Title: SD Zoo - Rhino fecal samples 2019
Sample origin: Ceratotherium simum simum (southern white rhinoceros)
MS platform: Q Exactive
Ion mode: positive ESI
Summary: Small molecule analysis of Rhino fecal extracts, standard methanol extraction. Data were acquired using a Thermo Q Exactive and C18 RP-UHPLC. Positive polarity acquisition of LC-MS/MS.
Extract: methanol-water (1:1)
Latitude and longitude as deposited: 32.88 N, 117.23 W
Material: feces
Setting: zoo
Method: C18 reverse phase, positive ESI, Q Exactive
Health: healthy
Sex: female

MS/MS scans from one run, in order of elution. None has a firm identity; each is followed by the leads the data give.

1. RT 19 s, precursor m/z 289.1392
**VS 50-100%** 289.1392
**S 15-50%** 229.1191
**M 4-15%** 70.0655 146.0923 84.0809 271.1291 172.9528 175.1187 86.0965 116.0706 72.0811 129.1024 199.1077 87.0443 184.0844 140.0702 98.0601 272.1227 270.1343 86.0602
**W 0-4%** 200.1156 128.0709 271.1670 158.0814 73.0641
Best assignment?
Tentative composition C12H21N2O6+. (p = 0.65).
Annotated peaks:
70.0655 C4H8N+
72.0811 C4H10N+
73.0641 C4H9O+
84.0809 C5H10N+
86.0602 C4H8NO+
86.0965 C5H12N+
87.0443 C4H7O2+
98.0601 C5H8NO+
116.0706 C5H10NO2+
128.0709 C6H10NO2+
129.1024 C6H13N2O+
140.0702 C7H10NO2+
158.0814 C7H12NO3+
184.0844 C8H12N2O3+•
199.1077 C9H15N2O3+ (C3H6O3 lost)
229.1191 C10H17N2O4+ (C2H4O2 lost)
271.1291 C12H19N2O5+ (H2O lost)
289.1392 C12H21N2O6+ (precursor)

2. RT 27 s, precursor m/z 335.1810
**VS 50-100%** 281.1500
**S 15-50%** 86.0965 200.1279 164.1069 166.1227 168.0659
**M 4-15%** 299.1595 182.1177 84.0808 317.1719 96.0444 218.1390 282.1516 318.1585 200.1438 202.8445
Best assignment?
Likely formula C14H26N2O7 ([M+H]+, ion C14H27N2O7+). A better scan would help confirm this. (p = 0.87).
Annotated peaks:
84.0808 C5H10N+
86.0965 C5H12N+
96.0444 C5H6NO+
164.1069 C10H14NO+
166.1227 C10H16NO+
168.0659 C8H10NO3+
182.1177 C10H16NO2+
200.1279 C10H18NO3+
218.1390 C10H20NO4+
281.1500 C14H21N2O4+ (3 H2O lost)
299.1595 C14H23N2O5+ (2 H2O lost)
317.1719 C14H25N2O6+ (H2O lost)

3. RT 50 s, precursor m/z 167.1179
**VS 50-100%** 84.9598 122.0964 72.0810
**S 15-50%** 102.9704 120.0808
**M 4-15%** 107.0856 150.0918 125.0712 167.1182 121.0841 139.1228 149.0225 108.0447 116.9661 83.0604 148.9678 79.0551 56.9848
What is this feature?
Tentative composition C9H15N2O+. (p = 0.82).
Ranked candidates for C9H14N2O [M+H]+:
0.15 NCCCCn1cccc1C=O (in silico)
0.85 other
Annotated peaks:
72.0810 C4H10N+ (C5H5NO lost)
79.0551 C6H7+ (C3H8N2O lost)
83.0604 C4H7N2+ (C5H8O lost)
107.0856 C8H11+ (CH4N2O lost)
108.0447 C6H6NO+ (C3H9N lost)
120.0808 C8H10N+ (CH5NO lost)
122.0964 C8H12N+ (CH3NO lost)
125.0712 C6H9N2O+ (C3H6 lost)
139.1228 C8H15N2+ (CO lost)
150.0918 C9H12NO+ (NH3 lost)
167.1182 C9H15N2O+ (precursor)

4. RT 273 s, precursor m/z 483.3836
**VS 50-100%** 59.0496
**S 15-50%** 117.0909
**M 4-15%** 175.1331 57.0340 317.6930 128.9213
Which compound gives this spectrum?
Tentative formulas, best first: C32H51O3+, score 0.88. The first would be C32H50O3 as [M+H]+. If C32H51O3+: assigned ions: 175.1331 C9H19O3+, 117.0909 C6H13O2+, 59.0496 C3H7O+, 57.0340 C3H5O+. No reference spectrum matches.

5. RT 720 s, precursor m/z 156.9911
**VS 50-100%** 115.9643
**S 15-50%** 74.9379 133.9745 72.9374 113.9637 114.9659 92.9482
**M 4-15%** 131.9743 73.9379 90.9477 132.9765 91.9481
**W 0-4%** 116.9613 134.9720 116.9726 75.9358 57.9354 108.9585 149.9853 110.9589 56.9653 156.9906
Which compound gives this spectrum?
Likely inorganic or metal-containing ion. (p = 0.80)
